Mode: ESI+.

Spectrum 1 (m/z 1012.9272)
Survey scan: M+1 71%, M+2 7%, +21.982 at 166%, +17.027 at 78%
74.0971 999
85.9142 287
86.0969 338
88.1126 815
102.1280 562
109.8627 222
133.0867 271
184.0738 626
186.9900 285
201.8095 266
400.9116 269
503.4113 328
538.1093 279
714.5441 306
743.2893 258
Fragments with one fitting formula: 133.0867 C6H13O3+, 102.1280 C6H16N+, 88.1126 C5H14N+, 86.0969 C5H12N+, 74.0971 C4H12N+. Possible markers: 133.0867 (polyethylene glycol unit). No formula scored well. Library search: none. RT 16.8 min. CE 40.

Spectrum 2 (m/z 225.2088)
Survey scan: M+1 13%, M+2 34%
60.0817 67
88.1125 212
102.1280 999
Fragments with one fitting formula: 102.1280 C6H16N+, 88.1125 C5H14N+, 60.0817 C3H10N+. No formula scored well. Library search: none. RT 16.8 min. CE 40.

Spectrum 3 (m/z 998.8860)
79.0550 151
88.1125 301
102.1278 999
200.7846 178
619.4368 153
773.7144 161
Best ion formula, uncertain: C64H118NO6+. The selected precursor is its M+2 isotope peak. The spectrum may be mixed. RT 16.7 min. CE 40.

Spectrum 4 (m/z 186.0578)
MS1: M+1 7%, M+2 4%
84.9602 23
93.0578 111 C6H7N+•
106.0654 329 C7H8N+
168.0470 84
186.0578 999 precursor
C8H12NO2S+; most likely C8H11NO2S as [M+H]+. No structure assigned. A better scan would help confirm this. RT 16.6 min. CE 40.

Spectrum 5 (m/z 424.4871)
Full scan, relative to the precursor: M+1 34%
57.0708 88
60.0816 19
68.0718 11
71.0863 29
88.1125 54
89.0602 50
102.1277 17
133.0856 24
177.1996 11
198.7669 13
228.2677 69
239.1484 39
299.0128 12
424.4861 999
Fragments with one fitting formula: 102.1277 C6H16N+, 89.0602 C4H9O2+, 88.1125 C5H14N+, 71.0863 C5H11+, 60.0816 C3H10N+, 57.0708 C4H9+. Possible markers: 89.0602 (polyethylene glycol unit). No formula scored well. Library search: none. RT 16.6 min. CE 40.

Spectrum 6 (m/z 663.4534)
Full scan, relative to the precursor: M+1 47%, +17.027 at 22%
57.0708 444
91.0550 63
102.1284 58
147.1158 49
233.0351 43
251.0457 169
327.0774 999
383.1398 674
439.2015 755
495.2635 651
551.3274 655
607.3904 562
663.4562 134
Losses from the precursor: C4H8 to 607.3904. Fragments with one fitting formula: 102.1284 C6H16N+, 91.0550 C7H7+, 57.0708 C4H9+. No formula scored well. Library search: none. RT 16.6 min. CE 40.

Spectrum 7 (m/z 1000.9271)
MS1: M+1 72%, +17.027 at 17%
74.0971 431
88.1126 771
102.1282 999
133.8571 205
205.9942 218
208.8800 235
435.4188 229 C29H55O2+
460.3676 231 C25H50NO6+
Best ion formula, uncertain: C64H122NO6+. RT 16.8 min. CE 40.

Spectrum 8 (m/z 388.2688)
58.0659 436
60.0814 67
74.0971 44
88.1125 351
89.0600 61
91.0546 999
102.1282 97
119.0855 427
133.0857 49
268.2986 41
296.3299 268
Formula candidates: C20H38NO6+ (score 0.79, explains 72%). Under C20H38NO6+: main product ions: 133.0857 C6H13O3+, 119.0855 C9H11+, 102.1282 C6H16N+, 91.0546 C7H7+, 89.0600 C4H9O2+, 88.1125 C5H14N+, 74.0971 C4H12N+, 60.0814 C3H10N+, 58.0659 C3H8N+. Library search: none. The spectrum may be mixed. RT 16.8 min. CE 40.

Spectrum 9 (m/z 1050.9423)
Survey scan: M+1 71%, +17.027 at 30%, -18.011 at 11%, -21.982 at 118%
74.0969 334
84.0808 299
86.0637 309
88.1126 888
102.1283 999
149.1055 430
195.1216 326
257.9050 317
506.4949 383 C33H64NO2+
553.1108 343
664.3608 422
671.0275 373
701.5092 372
770.7324 439 C55H94O+•
Best ion formula, uncertain: C68H124NO6+. A better scan would help confirm this. RT 16.8 min. CE 40.

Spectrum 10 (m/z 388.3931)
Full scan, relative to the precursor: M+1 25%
58.0660 335 C3H8N+
60.0815 43 C3H10N+
88.1126 240 C5H14N+
89.0602 59
91.0547 765 C7H7+
102.1281 61 C6H16N+
119.0856 295 C9H11+
296.3306 191 C20H42N+
388.3929 999 precursor
Likely N-Benzyldimethylstearyl ammonium, CCCCCCCCCCCCCCCCCC[N+](C)(C)Cc1ccccc1 or a close isomer (C27H50N, [M]+). RT 16.5 min. CE 40.
Chance of each structure for C27H50N [M]+: 80% N-Benzyldimethylstearyl ammonium, CCCCCCCCCCCCCCCCCC[N+](C)(C)Cc1ccccc1; 12% hexadecyl-dimethyl-(1-phenylpropan-2-yl)azanium, CCCCCCCCCCCCCCCC[N+](C)(C)C(C)Cc1ccccc1; 8% other

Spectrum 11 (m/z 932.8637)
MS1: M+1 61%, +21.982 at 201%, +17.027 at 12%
67.0550 163 C5H7+
69.0705 87 C5H9+
71.0864 90 C5H11+
79.0550 78 C6H7+
81.0705 170 C6H9+
88.1127 999
89.1160 170
93.0703 86 C7H9+
95.0858 126 C7H11+
102.1283 201
109.1013 88 C8H13+
167.1532 70
168.0851 62
237.1427 70
271.1294 69
531.0769 71
632.5674 79
633.5718 139 C40H75NO4+•
634.5956 93
635.5909 117
661.1089 69
859.6060 80
Best ion formula, uncertain: C59H114NO6+. A better scan would help confirm this. RT 16.5 min. CE 40.

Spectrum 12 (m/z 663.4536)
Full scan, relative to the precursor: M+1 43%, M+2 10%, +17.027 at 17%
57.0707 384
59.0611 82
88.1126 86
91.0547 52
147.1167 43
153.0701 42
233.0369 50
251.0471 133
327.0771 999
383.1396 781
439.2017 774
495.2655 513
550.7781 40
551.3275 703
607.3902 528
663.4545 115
Fragments with one fitting formula: 91.0547 C7H7+, 88.1126 C5H14N+, 59.0611 C2H7N2+, 57.0707 C4H9+. No formula scored well. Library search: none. RT 16.9 min. CE 40.

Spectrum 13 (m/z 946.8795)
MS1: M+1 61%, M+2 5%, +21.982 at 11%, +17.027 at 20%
71.0864 434 C5H11+
81.0705 506 C6H9+
88.1127 999
95.0860 616 C7H11+
102.1279 621
109.1016 473 C8H13+
121.1024 353 C9H13+
122.0329 350
648.6008 410
Best ion formula, uncertain: C60H116NO6+. RT 16.6 min. CE 40.

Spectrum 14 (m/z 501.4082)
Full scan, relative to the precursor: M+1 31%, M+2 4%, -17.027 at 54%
59.0611 41 C2H7N2+
60.0815 57 C3H10N+
88.1126 999 C5H14N+
102.1280 549 C6H16N+
Best ion formula, uncertain: C24H57N2O8+. Another ion of the same compound would help confirm this. RT 16.8 min. CE 40.

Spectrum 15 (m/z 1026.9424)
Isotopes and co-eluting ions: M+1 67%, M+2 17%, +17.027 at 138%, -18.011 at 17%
74.0969 257
88.1124 999
102.1282 211
217.0441 130
433.4799 149 C31H61+
505.0821 155
535.6328 142
712.3347 163
776.1732 167
Best ion formula, uncertain: C66H124NO6+. RT 16.9 min. CE 40.

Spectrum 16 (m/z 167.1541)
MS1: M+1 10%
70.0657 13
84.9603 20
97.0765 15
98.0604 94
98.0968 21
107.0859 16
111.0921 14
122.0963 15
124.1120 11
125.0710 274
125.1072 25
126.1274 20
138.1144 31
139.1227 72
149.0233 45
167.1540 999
Best ion formula, uncertain: C10H19N2+. RT 16.9 min. CE 40.

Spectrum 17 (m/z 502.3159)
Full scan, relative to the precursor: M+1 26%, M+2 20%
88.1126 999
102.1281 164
Best ion formula, uncertain: C29H44NO6+. This spectrum alone may not be enough to confirm it. RT 16.7 min. CE 40.

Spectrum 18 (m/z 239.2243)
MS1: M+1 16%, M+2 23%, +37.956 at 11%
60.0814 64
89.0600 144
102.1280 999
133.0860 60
Fragments with one fitting formula: 102.1280 C6H16N+, 60.0814 C3H10N+. Formula candidates: C13H27N4+ (score 0.09, explains 66%). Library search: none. RT 16.8 min. CE 40.

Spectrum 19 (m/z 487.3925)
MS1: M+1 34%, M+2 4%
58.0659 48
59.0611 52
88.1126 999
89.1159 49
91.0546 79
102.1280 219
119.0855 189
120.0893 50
Fragments with one fitting formula: 119.0855 C9H11+, 102.1280 C6H16N+, 91.0546 C7H7+, 88.1126 C5H14N+, 59.0611 C2H7N2+. Formula candidates: C27H55N2O3S+ (score 0.47, explains 89%). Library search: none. RT 16.8 min. CE 40.

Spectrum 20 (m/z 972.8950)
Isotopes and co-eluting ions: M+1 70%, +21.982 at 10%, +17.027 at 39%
72.9080 235
81.0708 299 C6H9+
88.1127 999
91.0548 272 C7H7+
102.1283 486
154.1193 242
162.1520 227
602.9417 260
Best ion formula, uncertain: C62H118NO6+. RT 16.6 min. CE 40.

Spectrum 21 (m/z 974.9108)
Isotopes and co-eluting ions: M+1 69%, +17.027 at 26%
71.9853 184
81.0704 289 C6H9+
88.1127 999
159.9896 198
409.9802 202
719.2162 235
780.7367 235
956.7516 223
Best ion formula, uncertain: C62H120NO6+. RT 16.9 min. CE 40.

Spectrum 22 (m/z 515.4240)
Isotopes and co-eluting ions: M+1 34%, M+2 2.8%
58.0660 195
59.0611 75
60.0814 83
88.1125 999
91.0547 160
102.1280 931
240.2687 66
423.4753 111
Fragments with one fitting formula: 102.1280 C6H16N+, 91.0547 C7H7+, 88.1125 C5H14N+, 60.0814 C3H10N+, 59.0611 C2H7N2+, 58.0660 C3H8N+. Possible markers: 91.0547 (benzyl or tropylium). Formula candidates: C29H59N2O3S+ (score 0.41, explains 79%). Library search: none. RT 16.8 min. CE 40.

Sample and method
Source: Mus musculus
Instrument: Thermo Q Exactive Plus Orbitrap
Sample: time: 2 weeks post-surgery; material: heart; method: positive ion mode, reversed phase C18; genotype: Fgf21 floxed control (wild type); treatment: sham surgery (control); surgery: Sham
Data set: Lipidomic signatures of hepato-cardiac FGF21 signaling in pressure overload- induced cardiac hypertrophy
